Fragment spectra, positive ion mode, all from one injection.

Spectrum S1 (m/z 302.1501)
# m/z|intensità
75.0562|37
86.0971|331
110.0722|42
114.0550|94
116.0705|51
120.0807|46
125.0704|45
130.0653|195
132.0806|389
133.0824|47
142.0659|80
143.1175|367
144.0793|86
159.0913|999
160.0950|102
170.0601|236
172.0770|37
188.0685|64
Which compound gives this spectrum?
Likely trp-pro, NC(Cc1c[nH]c2ccccc12)C(=O)N1CCCC1C(=O)O or a close isomer (C16H19N3O3, [M+H]+). Likely class: Carboxylic acids and derivatives. Retention time: 3.8 min.
Structure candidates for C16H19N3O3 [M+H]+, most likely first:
  trp-pro, NC(Cc1c[nH]c2ccccc12)C(=O)N1CCCC1C(=O)O, p=78%
  other, p=22%
Annotated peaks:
  86.0971: C5H12N+
  114.0550: C5H8NO2+
  116.0705: C5H10NO2+
  120.0807: C8H10N+
  125.0704: C6H9N2O+
  130.0653: C9H8N+
  132.0806: C9H10N+
  142.0659: C10H8N+
  143.1175: C7H15N2O+
  159.0913: C10H11N2+
  170.0601: C11H8NO+

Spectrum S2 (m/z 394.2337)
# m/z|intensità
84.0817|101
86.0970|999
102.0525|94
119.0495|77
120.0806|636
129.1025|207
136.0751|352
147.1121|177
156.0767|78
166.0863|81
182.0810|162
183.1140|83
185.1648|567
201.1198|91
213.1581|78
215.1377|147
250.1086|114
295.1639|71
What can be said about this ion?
[M+H]+ of C20H31N3O5; a weak lead is Val-Ile-Tyr, CCC(C)C(NC(=O)C(N)C(C)C)C(=O)NC(Cc1ccc(O)cc1)C(=O)O or something close to it. Likely class: Polypeptides. Retention time: 3.7 min.
Annotated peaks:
  84.0817: C5H10N+
  86.0970: C5H12N+
  119.0495: C8H7O+
  120.0806: C8H10N+
  129.1025: C6H13N2O+
  136.0751: C8H10NO+
  147.1121: C6H15N2O2+
  156.0767: C6H10N3O2+
  166.0863: C9H12NO2+
  182.0810: C9H12NO3+
  185.1648: C10H21N2O+

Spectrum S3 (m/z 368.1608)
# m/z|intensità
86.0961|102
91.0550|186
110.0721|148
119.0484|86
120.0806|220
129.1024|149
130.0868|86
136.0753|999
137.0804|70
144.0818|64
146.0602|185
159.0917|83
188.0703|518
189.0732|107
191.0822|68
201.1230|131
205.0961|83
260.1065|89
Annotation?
[M+H]+ of C20H21N3O4; a weak lead is YW dipeptide, NC(Cc1ccc(O)cc1)C(=O)NC(Cc1c[nH]c2ccccc12)C(=O)O or something close to it. Likely class: Carboxylic acids and derivatives. Retention time: 3.8 min.
Structure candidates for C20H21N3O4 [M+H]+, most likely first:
  YW dipeptide, NC(Cc1ccc(O)cc1)C(=O)NC(Cc1c[nH]c2ccccc12)C(=O)O, p=70%
  other, p=30%
Annotated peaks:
  86.0961: C5H12N+
  91.0550: C7H7+
  110.0721: C5H8N3+
  119.0484: C8H7O+
  120.0806: C8H10N+
  129.1024: C6H13N2O+
  130.0868: C6H12NO2+
  136.0753: C8H10NO+
  146.0602: C9H8NO+
  159.0917: C10H11N2+
  188.0703: C11H10NO2+
  191.0822: C10H11N2O2+
  260.1065: C18H14NO+

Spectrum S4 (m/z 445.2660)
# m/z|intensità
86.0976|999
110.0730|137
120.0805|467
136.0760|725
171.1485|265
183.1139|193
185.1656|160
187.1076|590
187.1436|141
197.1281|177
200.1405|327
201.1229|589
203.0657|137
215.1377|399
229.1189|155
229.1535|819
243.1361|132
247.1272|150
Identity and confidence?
C20H37N4O7+; most likely C20H36N4O7 as [M+H]+. No structure assigned. This scan alone may not settle the call. Retention time: 3.9 min.
Annotated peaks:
  120.0805: C8H10N+
  136.0760: C8H10NO+
  171.1485: C9H19N2O+
  185.1656: C10H21N2O+
  187.1076: C8H15N2O3+
  187.1436: C9H19N2O2+
  197.1281: C10H17N2O2+
  201.1229: C9H17N2O3+
  203.0657: C7H11N2O5+
  229.1189: C10H17N2O4+
  243.1361: C14H17N3O+•

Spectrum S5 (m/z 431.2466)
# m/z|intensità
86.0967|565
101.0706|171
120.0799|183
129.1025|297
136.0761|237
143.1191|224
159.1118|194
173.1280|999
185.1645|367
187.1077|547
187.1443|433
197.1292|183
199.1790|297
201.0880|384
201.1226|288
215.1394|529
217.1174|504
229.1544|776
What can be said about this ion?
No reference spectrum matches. Formula: undetermined. By mass alone: 136.0761 C8H10NO+, 129.1025 C6H13N2O+, 101.0706 C4H9N2O+, 86.0967 C5H12N+. Retention time: 3.3 min.

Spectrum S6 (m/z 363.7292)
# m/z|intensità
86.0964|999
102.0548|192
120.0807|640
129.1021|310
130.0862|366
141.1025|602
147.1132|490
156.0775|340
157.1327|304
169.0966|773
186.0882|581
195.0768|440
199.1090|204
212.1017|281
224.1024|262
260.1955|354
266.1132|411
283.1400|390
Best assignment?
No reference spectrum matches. Formula: undetermined. By mass alone: 147.1132 C6H15N2O2+, 141.1025 C7H13N2O+, 130.0862 C6H12NO2+, 129.1021 C6H13N2O+, 120.0807 C8H10N+, 102.0548 C4H8NO2+, 86.0964 C5H12N+. Retention time: 3.4 min.

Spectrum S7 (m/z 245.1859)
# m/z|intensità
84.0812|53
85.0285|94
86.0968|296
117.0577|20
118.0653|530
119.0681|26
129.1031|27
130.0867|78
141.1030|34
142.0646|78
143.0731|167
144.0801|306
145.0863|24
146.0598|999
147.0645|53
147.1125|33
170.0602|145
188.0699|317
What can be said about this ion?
Ion formula probably C12H25N2O3+. This scan alone may not settle the call. Much of the strong signal is not assigned to this ion. Retention time: 3.5 min.

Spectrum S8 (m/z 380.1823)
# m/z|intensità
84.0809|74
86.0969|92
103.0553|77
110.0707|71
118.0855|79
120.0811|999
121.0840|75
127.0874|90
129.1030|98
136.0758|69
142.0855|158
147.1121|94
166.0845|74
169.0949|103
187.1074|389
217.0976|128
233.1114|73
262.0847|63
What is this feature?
Ion formula probably C18H26N3O6+. Retention time: 3.8 min.
Structure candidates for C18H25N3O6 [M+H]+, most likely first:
  Asp-Val-Phe, CC(C)C(NC(=O)C(N)CC(=O)O)C(=O)NC(Cc1ccccc1)C(=O)O, p=8%
  Phe-Asp-Val, CC(C)C(NC(=O)C(CC(=O)O)NC(=O)C(N)Cc1ccccc1)C(=O)O, p=7%
  Val-Asp-Phe, CC(C)C(N)C(=O)NC(CC(=O)O)C(=O)NC(Cc1ccccc1)C(=O)O, p=6%
  other, p=79%
Annotated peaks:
  84.0809: C5H10N+
  86.0969: C5H12N+
  110.0707: C5H8N3+
  118.0855: C5H12NO2+
  120.0811: C8H10N+
  127.0874: C6H11N2O+
  129.1030: C6H13N2O+
  136.0758: C8H10NO+
  142.0855: C7H12NO2+
  147.1121: C6H15N2O2+
  187.1074: C8H15N2O3+
  217.0976: C12H13N2O2+

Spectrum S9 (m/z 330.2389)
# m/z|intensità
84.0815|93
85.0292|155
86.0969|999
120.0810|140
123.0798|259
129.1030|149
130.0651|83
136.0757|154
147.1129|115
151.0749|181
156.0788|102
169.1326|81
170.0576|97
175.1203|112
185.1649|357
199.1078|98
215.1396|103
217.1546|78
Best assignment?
Ion formula probably C16H32N3O4+. Retention time: 3.7 min.
Structure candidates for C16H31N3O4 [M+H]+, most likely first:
  Leu-Val-Val, CC(C)CC(N)C(=O)NC(C(=O)NC(C(=O)O)C(C)C)C(C)C, p=20%
  Ile-Val-Val, CCC(C)C(N)C(=O)NC(C(=O)NC(C(=O)O)C(C)C)C(C)C, p=7%
  other, p=73%
Annotated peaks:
  84.0815: C5H10N+
  85.0292: C4H5O2+
  86.0969: C5H12N+
  120.0810: C8H10N+
  123.0798: C8H11O+
  129.1030: C6H13N2O+
  130.0651: C9H8N+
  136.0757: C8H10NO+
  147.1129: C6H15N2O2+
  151.0749: C9H11O2+
  169.1326: C9H17N2O+
  185.1649: C10H21N2O+
  199.1078: C9H15N2O3+
  215.1396: C10H19N2O3+
  217.1546: C10H21N2O3+

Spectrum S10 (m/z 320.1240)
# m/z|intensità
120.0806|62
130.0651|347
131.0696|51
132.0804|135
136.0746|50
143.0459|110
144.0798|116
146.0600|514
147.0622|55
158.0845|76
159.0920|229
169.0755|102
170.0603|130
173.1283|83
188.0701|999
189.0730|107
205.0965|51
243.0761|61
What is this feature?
[M+H]+ of C15H17N3O5; a weak lead is aspartyltryptophan, NC(CC(=O)O)C(=O)NC(Cc1c[nH]c2ccccc12)C(=O)O or something close to it. Likely class: Carboxylic acids and derivatives. Retention time: 3.5 min.
Structure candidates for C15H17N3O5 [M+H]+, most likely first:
  aspartyltryptophan, NC(CC(=O)O)C(=O)NC(Cc1c[nH]c2ccccc12)C(=O)O, p=60%
  NC(CC(=O)NC(Cc1c[nH]c2ccccc12)C(=O)O)C(=O)O, p=4%
  other, p=36%
Annotated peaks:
  120.0806: C8H10N+
  130.0651: C9H8N+
  132.0804: C9H10N+
  143.0459: C5H7N2O3+
  144.0798: C10H10N+
  146.0600: C9H8NO+
  159.0920: C10H11N2+
  169.0755: C11H9N2+
  170.0603: C11H8NO+
  188.0701: C11H10NO2+
  205.0965: C11H13N2O2+
  243.0761: C13H11N2O3+

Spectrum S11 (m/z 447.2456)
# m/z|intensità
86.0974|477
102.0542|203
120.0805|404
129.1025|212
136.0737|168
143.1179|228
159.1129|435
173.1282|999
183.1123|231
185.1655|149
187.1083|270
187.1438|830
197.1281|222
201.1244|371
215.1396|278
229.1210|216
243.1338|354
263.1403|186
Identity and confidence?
Ion formula probably C19H35N4O8+. Retention time: 3.7 min.
Annotated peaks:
  86.0974: C5H12N+
  102.0542: C4H8NO2+
  120.0805: C8H10N+
  129.1025: C6H13N2O+
  143.1179: C7H15N2O+
  159.1129: C7H15N2O2+
  173.1282: C8H17N2O2+
  183.1123: C9H15N2O2+
  185.1655: C10H21N2O+
  187.1083: C8H15N2O3+
  187.1438: C9H19N2O2+
  197.1281: C10H17N2O2+
  215.1396: C10H19N2O3+
  229.1210: C13H15N3O+•
  243.1338: C11H19N2O4+

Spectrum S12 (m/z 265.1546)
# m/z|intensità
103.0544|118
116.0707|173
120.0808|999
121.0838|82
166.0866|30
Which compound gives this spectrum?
Likely Phenylalanylvaline, CC(C)C(NC(=O)C(N)Cc1ccccc1)C(=O)O or a close isomer (C14H20N2O3, [M+H]+). Likely class: Carboxylic acids and derivatives. Retention time: 3.5 min.
Structure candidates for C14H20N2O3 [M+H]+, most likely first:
  Phenylalanylvaline, CC(C)C(NC(=O)C(N)Cc1ccccc1)C(=O)O, p=76%
  other, p=24%
Annotated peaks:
  103.0544: C8H7+
  116.0707: C5H10NO2+
  120.0808: C8H10N+

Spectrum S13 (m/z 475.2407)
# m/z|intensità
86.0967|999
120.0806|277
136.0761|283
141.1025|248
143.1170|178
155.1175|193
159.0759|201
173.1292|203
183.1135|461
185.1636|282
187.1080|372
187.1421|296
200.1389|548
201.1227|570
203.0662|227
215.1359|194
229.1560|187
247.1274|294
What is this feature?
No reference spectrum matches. Formula: undetermined. By mass alone: 159.0759 C6H11N2O3+, 155.1175 C8H15N2O+, 141.1025 C7H13N2O+, 136.0761 C8H10NO+, 120.0806 C8H10N+, 86.0967 C5H12N+. Retention time: 3.7 min.

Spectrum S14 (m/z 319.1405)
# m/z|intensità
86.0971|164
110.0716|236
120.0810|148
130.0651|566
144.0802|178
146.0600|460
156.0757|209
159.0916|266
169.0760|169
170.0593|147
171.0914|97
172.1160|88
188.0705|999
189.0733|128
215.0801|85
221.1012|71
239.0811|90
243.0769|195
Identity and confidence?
Likely Asn-Trp, NC(=O)CC(N)C(=O)NC(Cc1c[nH]c2ccccc12)C(=O)O or a close isomer (C15H18N4O4, [M+H]+). Likely class: Carboxylic acids and derivatives. Retention time: 3.4 min.
Structure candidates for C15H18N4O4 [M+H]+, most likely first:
  Asn-Trp, NC(=O)CC(N)C(=O)NC(Cc1c[nH]c2ccccc12)C(=O)O, p=73%
  other, p=27%
Annotated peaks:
  86.0971: C5H12N+
  110.0716: C5H8N3+
  120.0810: C8H10N+
  130.0651: C9H8N+
  144.0802: C10H10N+
  146.0600: C9H8NO+
  159.0916: C10H11N2+
  169.0760: C11H9N2+
  170.0593: C11H8NO+
  171.0914: C11H11N2+
  188.0705: C11H10NO2+
  239.0811: C14H11N2O2+
  243.0769: C13H11N2O3+

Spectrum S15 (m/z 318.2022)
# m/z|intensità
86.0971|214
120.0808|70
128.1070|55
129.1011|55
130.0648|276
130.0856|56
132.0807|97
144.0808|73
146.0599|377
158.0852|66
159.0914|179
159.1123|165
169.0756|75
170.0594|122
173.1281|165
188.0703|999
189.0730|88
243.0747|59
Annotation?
C14H28N3O5+; most likely C14H27N3O5 as [M+H]+. No structure assigned. This scan alone may not settle the call. Retention time: 3.5 min.
Structure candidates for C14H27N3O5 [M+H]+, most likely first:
  Ser-Ile-Val, CCC(C)C(NC(=O)C(N)CO)C(=O)NC(C(=O)O)C(C)C, p=6%
  Ser-Leu-Val, CC(C)CC(NC(=O)C(N)CO)C(=O)NC(C(=O)O)C(C)C, p=5%
  Leu-Ser-Val, CC(C)CC(N)C(=O)NC(CO)C(=O)NC(C(=O)O)C(C)C, p=3%
  other, p=86%
Annotated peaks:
  86.0971: C5H12N+
  120.0808: C8H10N+
  128.1070: C7H14NO+
  130.0648: C9H8N+
  130.0856: C6H12NO2+
  132.0807: C9H10N+
  144.0808: C10H10N+
  146.0599: C9H8NO+
  159.0914: C10H11N2+
  159.1123: C7H15N2O2+
  169.0756: C11H9N2+
  170.0594: C11H8NO+
  173.1281: C8H17N2O2+

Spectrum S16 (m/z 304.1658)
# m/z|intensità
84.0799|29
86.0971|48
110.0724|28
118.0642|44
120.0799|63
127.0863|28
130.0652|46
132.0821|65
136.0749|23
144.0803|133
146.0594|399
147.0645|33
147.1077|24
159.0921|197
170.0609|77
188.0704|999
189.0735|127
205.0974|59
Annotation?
[M+H]+ of C16H21N3O3; a weak lead is Val-trp, CC(C)C(N)C(=O)NC(Cc1c[nH]c2ccccc12)C(=O)O or something close to it. Likely class: Carboxylic acids and derivatives. Retention time: 3.7 min.
Structure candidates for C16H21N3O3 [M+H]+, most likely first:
  Val-trp, CC(C)C(N)C(=O)NC(Cc1c[nH]c2ccccc12)C(=O)O, p=62%
  2-(2-aminopentanoylamino)-3-(1H-indol-3-yl)propanoic acid, CCCC(N)C(=O)NC(Cc1c[nH]c2ccccc12)C(=O)O, p=7%
  tryptophylvaline, CC(C)C(NC(=O)C(N)Cc1c[nH]c2ccccc12)C(=O)O, p=4%
  other, p=27%
Annotated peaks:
  86.0971: C5H12N+
  118.0642: C8H8N+
  120.0799: C8H10N+
  130.0652: C9H8N+
  144.0803: C10H10N+
  146.0594: C9H8NO+
  159.0921: C10H11N2+
  170.0609: C11H8NO+
  188.0704: C11H10NO2+
  205.0974: C11H13N2O2+

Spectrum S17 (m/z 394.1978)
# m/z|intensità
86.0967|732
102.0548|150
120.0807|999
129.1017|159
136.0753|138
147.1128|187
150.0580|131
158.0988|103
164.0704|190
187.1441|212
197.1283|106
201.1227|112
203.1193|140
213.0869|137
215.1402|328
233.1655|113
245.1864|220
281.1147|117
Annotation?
Ion formula probably C19H28N3O6+. Retention time: 3.6 min.
Structure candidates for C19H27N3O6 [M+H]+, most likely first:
  Asp-Leu-Phe, CC(C)CC(NC(=O)C(N)CC(=O)O)C(=O)NC(Cc1ccccc1)C(=O)O, p=15%
  Leu-Asp-Phe, CC(C)CC(N)C(=O)NC(CC(=O)O)C(=O)NC(Cc1ccccc1)C(=O)O, p=13%
  Leu-Phe-Asp, CC(C)CC(N)C(=O)NC(Cc1ccccc1)C(=O)NC(CC(=O)O)C(=O)O, p=10%
  Phe-Leu-Asp, CC(C)CC(NC(=O)C(N)Cc1ccccc1)C(=O)NC(CC(=O)O)C(=O)O, p=5%
  Phe-Ile-Asp, CCC(C)C(NC(=O)C(N)Cc1ccccc1)C(=O)NC(CC(=O)O)C(=O)O, p=4%
  other, p=53%
Annotated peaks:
  86.0967: C5H12N+
  102.0548: C4H8NO2+
  120.0807: C8H10N+
  129.1017: C6H13N2O+
  136.0753: C8H10NO+
  147.1128: C6H15N2O2+
  164.0704: C9H10NO2+
  187.1441: C9H19N2O2+
  197.1283: C10H17N2O2+
  201.1227: C9H17N2O3+
  213.0869: C9H13N2O4+
  233.1655: C14H21N2O+

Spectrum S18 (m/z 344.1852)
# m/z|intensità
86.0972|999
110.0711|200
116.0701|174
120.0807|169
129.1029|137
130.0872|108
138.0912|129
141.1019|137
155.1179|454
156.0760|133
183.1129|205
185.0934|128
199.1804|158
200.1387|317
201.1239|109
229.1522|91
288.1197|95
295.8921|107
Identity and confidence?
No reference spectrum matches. Formula: undetermined. By mass alone: 155.1179 C8H15N2O+, 141.1019 C7H13N2O+, 138.0912 C8H12NO+, 120.0807 C8H10N+, 116.0701 C5H10NO2+, 110.0711 C5H8N3+. Retention time: 3.4 min.

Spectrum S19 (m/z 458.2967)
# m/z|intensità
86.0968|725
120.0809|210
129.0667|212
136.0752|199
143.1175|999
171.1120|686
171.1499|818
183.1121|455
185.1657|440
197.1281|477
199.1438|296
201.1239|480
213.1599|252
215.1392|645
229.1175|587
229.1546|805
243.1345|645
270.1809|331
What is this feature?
Ion formula probably C21H40N5O6+. The call may need more than this one scan. Retention time: 3.9 min.
Annotated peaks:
  86.0968: C5H12N+
  120.0809: C8H10N+
  129.0667: C5H9N2O2+
  136.0752: C8H10NO+
  143.1175: C7H15N2O+
  171.1120: C8H15N2O2+
  171.1499: C9H19N2O+
  183.1121: C9H15N2O2+
  185.1657: C10H21N2O+
  197.1281: C10H17N2O2+
  199.1438: C10H19N2O2+
  201.1239: C9H17N2O3+
  213.1599: C11H21N2O2+
  215.1392: C10H19N2O3+
  229.1175: C10H17N2O4+
  229.1546: C11H21N2O3+
  243.1345: C11H19N2O4+
  270.1809: C13H24N3O3+

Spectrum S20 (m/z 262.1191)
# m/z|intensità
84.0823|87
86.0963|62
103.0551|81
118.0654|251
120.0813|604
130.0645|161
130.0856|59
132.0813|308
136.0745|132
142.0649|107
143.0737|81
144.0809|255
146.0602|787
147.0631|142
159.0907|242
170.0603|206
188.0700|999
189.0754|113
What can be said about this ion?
Likely Glycyl-tryptophan, NCC(=O)NC(Cc1c[nH]c2ccccc12)C(=O)O or a close isomer (C13H15N3O3, [M+H]+). Likely class: Carboxylic acids and derivatives. Retention time: 3.4 min.
Structure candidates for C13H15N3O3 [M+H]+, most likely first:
  Glycyl-tryptophan, NCC(=O)NC(Cc1c[nH]c2ccccc12)C(=O)O, p=71%
  other, p=29%
Annotated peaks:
  86.0963: C5H12N+
  103.0551: C8H7+
  118.0654: C8H8N+
  120.0813: C8H10N+
  130.0645: C9H8N+
  130.0856: C6H12NO2+
  132.0813: C9H10N+
  142.0649: C10H8N+
  144.0809: C10H10N+
  146.0602: C9H8NO+
  159.0907: C10H11N2+
  170.0603: C11H8NO+
  188.0700: C11H10NO2+

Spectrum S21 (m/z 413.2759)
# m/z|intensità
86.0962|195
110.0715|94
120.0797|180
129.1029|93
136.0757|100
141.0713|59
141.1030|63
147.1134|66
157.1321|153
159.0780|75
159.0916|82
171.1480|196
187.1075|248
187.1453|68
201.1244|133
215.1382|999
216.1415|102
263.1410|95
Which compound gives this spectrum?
Ion formula probably C20H37N4O5+. Retention time: 3.6 min.
Annotated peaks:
  86.0962: C5H12N+
  110.0715: C5H8N3+
  129.1029: C6H13N2O+
  136.0757: C8H10NO+
  141.1030: C7H13N2O+
  147.1134: C6H15N2O2+
  159.0916: C10H11N2+
  187.1075: C8H15N2O3+
  215.1382: C10H19N2O3+

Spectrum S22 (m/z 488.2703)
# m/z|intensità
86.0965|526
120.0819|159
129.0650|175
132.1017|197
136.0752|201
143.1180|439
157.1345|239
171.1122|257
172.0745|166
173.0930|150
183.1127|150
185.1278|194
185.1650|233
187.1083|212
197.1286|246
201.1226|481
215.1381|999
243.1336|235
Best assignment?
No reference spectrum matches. Formula: undetermined. By mass alone: 143.1180 C7H15N2O+, 132.1017 C6H14NO2+, 86.0965 C5H12N+. Retention time: 3.6 min.

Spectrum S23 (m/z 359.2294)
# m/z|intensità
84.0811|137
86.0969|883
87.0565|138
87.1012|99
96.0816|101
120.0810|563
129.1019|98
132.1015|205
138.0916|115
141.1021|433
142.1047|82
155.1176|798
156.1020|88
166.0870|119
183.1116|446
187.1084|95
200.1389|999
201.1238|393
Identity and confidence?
[M+H]+ of C16H30N4O5; a weak lead is Asn-Leu-Ile, CCC(C)C(NC(=O)C(CC(C)C)NC(=O)C(N)CC(N)=O)C(=O)O or something close to it. Likely class: Polypeptides. Retention time: 3.8 min.
Annotated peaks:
  84.0811: C5H10N+
  86.0969: C5H12N+
  96.0816: C6H10N+
  120.0810: C8H10N+
  129.1019: C6H13N2O+
  132.1015: C6H14NO2+
  138.0916: C8H12NO+
  141.1021: C7H13N2O+
  155.1176: C8H15N2O+
  156.1020: C8H14NO2+
  166.0870: C9H12NO2+
  187.1084: C8H15N2O3+
  200.1389: C9H18N3O2+
  201.1238: C9H17N2O3+

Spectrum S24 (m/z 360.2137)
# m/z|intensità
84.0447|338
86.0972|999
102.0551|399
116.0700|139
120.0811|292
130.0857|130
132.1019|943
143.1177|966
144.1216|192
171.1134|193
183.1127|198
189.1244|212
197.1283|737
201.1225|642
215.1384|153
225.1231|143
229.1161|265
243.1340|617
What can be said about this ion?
[M+H]+ of C16H29N3O6; a weak lead is Glu-Leu-Val, CC(C)CC(NC(=O)C(N)CCC(=O)O)C(=O)NC(C(=O)O)C(C)C or something close to it. Retention time: 3.7 min.
Structure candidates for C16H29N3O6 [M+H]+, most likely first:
  Val-Glu-Leu, CC(C)CC(NC(=O)C(CCC(=O)O)NC(=O)C(N)C(C)C)C(=O)O, p=11%
  Glu-Leu-Val, CC(C)CC(NC(=O)C(N)CCC(=O)O)C(=O)NC(C(=O)O)C(C)C, p=6%
  Val-Glu-Ile, CCC(C)C(NC(=O)C(CCC(=O)O)NC(=O)C(N)C(C)C)C(=O)O, p=6%
  Glu-Val-Leu, CC(C)CC(NC(=O)C(NC(=O)C(N)CCC(=O)O)C(C)C)C(=O)O, p=4%
  Glu-Ile-Val, CCC(C)C(NC(=O)C(N)CCC(=O)O)C(=O)NC(C(=O)O)C(C)C, p=3%
  other, p=70%
Annotated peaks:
  84.0447: C4H6NO+
  86.0972: C5H12N+
  102.0551: C4H8NO2+
  116.0700: C5H10NO2+
  120.0811: C8H10N+
  130.0857: C6H12NO2+
  132.1019: C6H14NO2+
  143.1177: C7H15N2O+
  171.1134: C8H15N2O2+
  183.1127: C9H15N2O2+
  197.1283: C10H17N2O2+
  201.1225: C9H17N2O3+
  215.1384: C10H19N2O3+
  225.1231: C11H17N2O3+
  243.1340: C11H19N2O4+

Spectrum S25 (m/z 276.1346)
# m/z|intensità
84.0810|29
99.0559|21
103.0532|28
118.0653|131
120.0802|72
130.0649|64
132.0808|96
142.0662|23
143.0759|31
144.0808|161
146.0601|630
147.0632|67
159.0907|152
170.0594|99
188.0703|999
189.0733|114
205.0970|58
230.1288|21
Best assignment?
Likely Alanyl-tryptophan, CC(N)C(=O)NC(Cc1c[nH]c2ccccc12)C(=O)O or a close isomer (C14H17N3O3, [M+H]+). Likely class: Carboxylic acids and derivatives. Retention time: 3.4 min.
Structure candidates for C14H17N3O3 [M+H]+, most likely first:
  Alanyl-tryptophan, CC(N)C(=O)NC(Cc1c[nH]c2ccccc12)C(=O)O, p=71%
  other, p=29%
Annotated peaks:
  118.0653: C8H8N+
  120.0802: C8H10N+
  130.0649: C9H8N+
  132.0808: C9H10N+
  144.0808: C10H10N+
  146.0601: C9H8NO+
  159.0907: C10H11N2+
  170.0594: C11H8NO+
  188.0703: C11H10NO2+
  205.0970: C11H13N2O2+

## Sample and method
Species: Kyphosus cinerascens
MS platform: maXis
Preparation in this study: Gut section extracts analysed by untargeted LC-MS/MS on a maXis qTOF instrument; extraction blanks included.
Setting: wild-caught
Material: gut (foregut or midgut)
Treatment: wild diet
Project: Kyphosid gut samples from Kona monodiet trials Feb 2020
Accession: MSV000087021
